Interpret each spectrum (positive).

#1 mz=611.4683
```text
[611.468, 1.00] C39H63O5+ precursor
[593.267, 0.60]
[81.070, 0.46] C6H9+
[95.086, 0.42] C7H11+
[93.070, 0.40] C7H9+
[533.246, 0.34]
[119.086, 0.31] C9H11+
[335.258, 0.28] C21H35O3+
[79.054, 0.28] C6H7+
[105.070, 0.28] C8H9+
[107.086, 0.27] C8H11+
[147.117, 0.26] C11H15+
[133.101, 0.26] C10H13+
[259.206, 0.26] C18H27O+
```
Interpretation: Ion formula C39H63O5+; adduct and structure open. RT = 865 s

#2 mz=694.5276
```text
[529.390, 1.00]
[81.070, 0.71] C6H9+
[93.070, 0.66] C7H9+
[275.201, 0.64] C18H27O2+
[107.086, 0.52] C8H11+
[79.055, 0.49] C6H7+
[95.086, 0.45] C7H11+
[119.086, 0.38] C9H11+
[91.054, 0.37] C7H7+
[121.101, 0.34] C9H13+
[133.101, 0.33] C10H13+
[105.070, 0.33] C8H9+
[109.101, 0.27] C8H13+
[145.102, 0.25] C11H13+
```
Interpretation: Ion formula probably C40H72NO8+. This scan alone may not settle the call. RT = 856 s

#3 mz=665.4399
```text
[665.438, 1.00] C39H62NaO7+ precursor
[331.189, 0.13] C18H28NaO4+
[81.070, 0.11] C6H9+
[95.086, 0.06] C7H11+
[93.070, 0.06] C7H9+
[107.086, 0.05] C8H11+
[387.214, 0.05] C21H32NaO5+
[109.101, 0.03] C8H13+
[91.054, 0.03] C7H7+
[335.256, 0.03] C19H36NaO3+
[79.055, 0.03] C6H7+
[636.038, 0.03]
[553.338, 0.03]
[105.070, 0.03] C8H9+
```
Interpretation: Ion formula probably C39H62NaO7+. Another ion of the same compound would help confirm this. RT = 879 s

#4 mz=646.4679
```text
[275.200, 1.00] C18H27O2+
[291.195, 0.56] C18H27O3+
[321.242, 0.52] C20H33O3+
[163.112, 0.41] C11H15O+
[83.086, 0.37] C6H11+
[145.101, 0.30] C11H13+
[119.086, 0.28] C9H11+
[149.096, 0.27] C10H13O+
[133.101, 0.25] C10H13+
[81.070, 0.24] C6H9+
[95.049, 0.22] C6H7O+
[107.086, 0.22] C8H11+
[105.070, 0.21] C8H9+
[93.070, 0.21] C7H9+
```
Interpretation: Ion formula probably C38H64NO7+. Another ion of the same compound would help confirm this. RT = 867 s

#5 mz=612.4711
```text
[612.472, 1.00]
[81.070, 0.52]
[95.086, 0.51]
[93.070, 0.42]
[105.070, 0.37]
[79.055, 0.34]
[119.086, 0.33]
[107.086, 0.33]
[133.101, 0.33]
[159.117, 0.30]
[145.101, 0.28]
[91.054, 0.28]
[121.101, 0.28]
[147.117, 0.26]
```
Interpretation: Ion formula C39H63O5+; adduct and structure open. What was isolated is the M+1 isotope of that ion. RT = 866 s

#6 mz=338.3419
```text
[338.342, 1.00] C22H44NO+ precursor
[83.086, 0.68] C6H11+
[97.101, 0.63] C7H13+
[95.086, 0.42] C7H11+
[81.070, 0.42] C6H9+
[321.316, 0.41] C22H41O+
[135.117, 0.32] C10H15+
[303.305, 0.30] C22H39+
[111.117, 0.27] C8H15+
[71.086, 0.26] C5H11+
[121.101, 0.25] C9H13+
[109.101, 0.24] C8H13+
[149.133, 0.23] C11H17+
[107.086, 0.22] C8H11+
```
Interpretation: Ion C22H44NO+, likely [M+H]+ of C22H43NO; structure open. Class: Fatty Acyls. RT = 859 s

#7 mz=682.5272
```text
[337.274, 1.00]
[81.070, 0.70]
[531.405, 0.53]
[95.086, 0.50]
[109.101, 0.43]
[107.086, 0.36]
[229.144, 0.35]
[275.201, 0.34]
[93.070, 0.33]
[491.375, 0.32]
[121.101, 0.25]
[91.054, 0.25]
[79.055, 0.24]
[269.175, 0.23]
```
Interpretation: Ranked ion formulas (unconfirmed): C39H72NO8+ 0.57. Assuming C39H72NO8+: assigned ions: 491.375 C30H51O5+, 337.274 C21H37O3+, 275.201 C18H27O2+, 269.175 C15H25O4+, 229.144 C12H21O4+, 121.101 C9H13+, 109.101 C8H13+, 107.086 C8H11+, 95.086 C7H11+, 93.070 C7H9+, 91.054 C7H7+, 81.070 C6H9+, 79.055 C6H7+. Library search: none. RT = 856 s

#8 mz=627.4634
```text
[81.070, 1.00] C6H9+
[93.070, 0.75] C7H9+
[275.201, 0.74] C18H27O2+
[95.086, 0.62] C7H11+
[119.086, 0.60] C9H11+
[79.054, 0.56] C6H7+
[107.086, 0.55] C8H11+
[133.101, 0.55] C10H13+
[105.070, 0.51] C8H9+
[91.054, 0.49] C7H7+
[335.258, 0.48] C21H35O3+
[121.101, 0.47] C9H13+
[609.451, 0.45] C39H61O5+
[109.101, 0.43] C8H13+
```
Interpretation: Ion C39H63O6+, likely [M+H]+ of C39H62O6; structure open. RT = 873 s

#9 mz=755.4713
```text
[755.472, 1.00] C42H68NaO10+ precursor
[343.225, 0.78] C20H32NaO3+
[389.267, 0.15] C22H38NaO4+
[391.245, 0.11] C21H36NaO5+
```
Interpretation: Ion C42H68NaO10+, likely [M+Na]+ of C42H68O10; structure open. RT = 874 s

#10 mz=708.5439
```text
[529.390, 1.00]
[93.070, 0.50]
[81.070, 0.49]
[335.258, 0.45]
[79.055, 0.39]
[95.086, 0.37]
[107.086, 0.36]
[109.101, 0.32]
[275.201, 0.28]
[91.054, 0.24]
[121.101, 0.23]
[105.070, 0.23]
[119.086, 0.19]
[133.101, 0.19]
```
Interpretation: By mass alone: 133.101 C10H13+, 121.101 C9H13+, 119.086 C9H11+, 109.101 C8H13+, 107.086 C8H11+, 105.070 C8H9+, 95.086 C7H11+, 93.070 C7H9+, 91.054 C7H7+, 81.070 C6H9+, 79.055 C6H7+. Often a marker: 91.054 (benzyl or tropylium); isomers are possible. Ranked ion formulas (unconfirmed): C38H80NO6P2+ 0.09. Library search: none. RT = 869 s

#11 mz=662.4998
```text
[81.070, 1.00] C6H9+
[93.070, 0.97] C7H9+
[95.086, 0.77] C7H11+
[79.054, 0.76] C6H7+
[335.259, 0.71] C21H35O3+
[529.389, 0.67] C33H53O5+
[107.086, 0.60] C8H11+
[91.054, 0.51] C7H7+
[105.070, 0.49] C8H9+
[121.101, 0.43] C9H13+
[119.086, 0.39] C9H11+
[135.117, 0.36] C10H15+
[133.101, 0.35] C10H13+
[275.201, 0.31] C18H27O2+
```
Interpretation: Ion formula probably C39H68NO7+. RT = 876 s

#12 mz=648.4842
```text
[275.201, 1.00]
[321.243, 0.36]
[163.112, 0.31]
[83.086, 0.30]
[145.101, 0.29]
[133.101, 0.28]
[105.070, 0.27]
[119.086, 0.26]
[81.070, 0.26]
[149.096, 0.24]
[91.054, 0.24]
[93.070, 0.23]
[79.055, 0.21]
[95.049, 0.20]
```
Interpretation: Ranked ion formulas (unconfirmed): C38H66NO7+ 0.82. Assuming C38H66NO7+: fragments: 321.243 C20H33O3+, 275.201 C18H27O2+, 163.112 C11H15O+, 149.096 C10H13O+, 145.101 C11H13+, 133.101 C10H13+, 119.086 C9H11+, 105.070 C8H9+, 95.049 C6H7O+, 93.070 C7H9+, 91.054 C7H7+, 83.086 C6H11+, 81.070 C6H9+, 79.055 C6H7+. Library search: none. RT = 865 s

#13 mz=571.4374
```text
[275.201, 1.00] C18H27O2+
[81.070, 0.75] C6H9+
[277.216, 0.71] C18H29O2+
[105.070, 0.56] C8H9+
[165.128, 0.56] C11H17O+
[93.070, 0.54] C7H9+
[95.086, 0.53] C7H11+
[91.054, 0.53] C7H7+
[133.101, 0.49] C10H13+
[119.086, 0.47] C9H11+
[295.226, 0.46] C18H31O3+
[113.096, 0.45] C7H13O+
[107.086, 0.36] C8H11+
[147.117, 0.36] C11H15+
```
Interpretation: Ion formula probably C36H59O5+. RT = 863 s

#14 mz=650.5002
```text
[275.201, 1.00] C18H27O2+
[277.216, 1.00] C18H29O2+
[165.128, 0.74] C11H17O+
[113.096, 0.49] C7H13O+
[323.258, 0.46] C20H35O3+
[81.070, 0.42] C6H9+
[321.243, 0.39] C20H33O3+
[149.096, 0.36] C10H13O+
[95.086, 0.36] C7H11+
[83.086, 0.35] C6H11+
[91.055, 0.34] C7H7+
[145.101, 0.34] C11H13+
[107.086, 0.33] C8H11+
[119.086, 0.32] C9H11+
```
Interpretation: Ion formula probably C38H68NO7+. Another ion of the same compound would help confirm this. RT = 877 s

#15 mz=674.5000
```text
[275.201, 1.00] C18H27O2+
[321.242, 0.40] C20H33O3+
[163.112, 0.29] C11H15O+
[81.070, 0.28] C6H9+
[105.070, 0.26] C8H9+
[149.097, 0.22] C10H13O+
[145.101, 0.19] C11H13+
[83.086, 0.12] C6H11+
[93.070, 0.12] C7H9+
[119.085, 0.11] C9H11+
[133.101, 0.11] C10H13+
[447.347, 0.11] C28H47O4+
[79.055, 0.10] C6H7+
[257.191, 0.09] C18H25O+
```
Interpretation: Ion formula probably C40H68NO7+. RT = 866 s

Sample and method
Source given for the study: Solanum lycopersicum
Instrument: Q Exactive
Run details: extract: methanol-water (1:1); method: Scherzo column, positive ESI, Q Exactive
Dataset: Tomato Endophyte Positive Mode
